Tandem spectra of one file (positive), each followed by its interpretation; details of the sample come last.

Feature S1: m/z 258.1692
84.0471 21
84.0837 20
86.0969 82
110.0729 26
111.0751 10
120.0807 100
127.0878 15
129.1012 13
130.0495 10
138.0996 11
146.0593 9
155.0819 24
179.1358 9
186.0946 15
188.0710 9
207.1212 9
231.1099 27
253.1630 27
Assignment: Likely formula C13H23NO4 ([M+H]+, ion C13H24NO4+). Confidence 0.79. Retention 1.1 min.
Assigned peaks: 86.0969: C5H12N+; 120.0807: C8H10N+; 130.0495: C5H8NO3+

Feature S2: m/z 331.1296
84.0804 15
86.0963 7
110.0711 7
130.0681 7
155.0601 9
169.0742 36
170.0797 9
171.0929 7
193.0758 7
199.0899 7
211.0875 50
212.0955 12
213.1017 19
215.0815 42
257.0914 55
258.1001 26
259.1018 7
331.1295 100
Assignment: Ion formula probably C17H19N2O5+. Confidence 0.58. Retention 1.2 min.
Candidates for C17H18N2O5 [M+H]+, with the chance of each: CCOC(=O)C1c2[nH]c3ccccc3c2CC(C(=O)O)N1C(C)=O 0.15; COC(=O)CCN1C(=O)c2[nH]c3ccccc3c2CC1C(=O)OC 0.04; none of these 0.81
Assigned peaks: 84.0804: C5H10N+; 86.0963: C5H12N+; 155.0601: C10H7N2+; 169.0742: C8H11NO3+•; 171.0929: C11H11N2+; 193.0758: C13H9N2+; 211.0875: C13H11N2O+; 212.0955: C13H12N2O+•; 213.1017: C13H13N2O+; 215.0815: C12H11N2O2+; 257.0914: C14H13N2O3+ loss of C3H6O2; 258.1001: C14H14N2O3+•; 331.1295: C17H19N2O5+ (precursor)

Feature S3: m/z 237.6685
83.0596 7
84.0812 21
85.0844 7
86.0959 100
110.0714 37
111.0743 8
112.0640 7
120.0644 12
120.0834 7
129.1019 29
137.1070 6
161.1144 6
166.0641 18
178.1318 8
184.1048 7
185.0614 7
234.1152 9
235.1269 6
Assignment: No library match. No confident formula. Retention 1.7 min.

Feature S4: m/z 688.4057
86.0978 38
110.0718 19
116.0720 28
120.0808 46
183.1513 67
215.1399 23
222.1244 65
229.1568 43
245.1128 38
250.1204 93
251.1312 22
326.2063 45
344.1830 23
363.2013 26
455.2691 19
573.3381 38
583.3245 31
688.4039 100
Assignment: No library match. No confident formula. By mass alone: 120.0808 C8H10N+. Commonly read as 120.0808 (phenylalanine immonium), though other structures fit. Retention 3.0 min.

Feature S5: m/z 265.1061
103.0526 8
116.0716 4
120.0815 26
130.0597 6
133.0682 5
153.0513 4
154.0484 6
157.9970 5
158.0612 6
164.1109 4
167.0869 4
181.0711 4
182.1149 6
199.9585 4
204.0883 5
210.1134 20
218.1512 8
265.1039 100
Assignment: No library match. No confident formula. Losses from the precursor: C6H10O5 to 103.0526. By mass alone: 120.0815 C8H10N+, 116.0716 C5H10NO2+. Commonly read as 120.0815 (phenylalanine immonium), though other structures fit. Retention 3.4 min.

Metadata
Study organism: Homo sapiens
MS platform: maXis
Study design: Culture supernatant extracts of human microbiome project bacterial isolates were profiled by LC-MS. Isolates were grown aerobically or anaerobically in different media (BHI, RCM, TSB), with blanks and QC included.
Run details: strain: Bacteroides sp. 2 1 22; material: culture supernatant; extract: SPE, 100% methanol elution; setting: anaerobic; medium: tryptic soy broth; method: C18 reverse phase, positive ESI, maXis Impact HD
Dataset: HMP cultures full set
MassIVE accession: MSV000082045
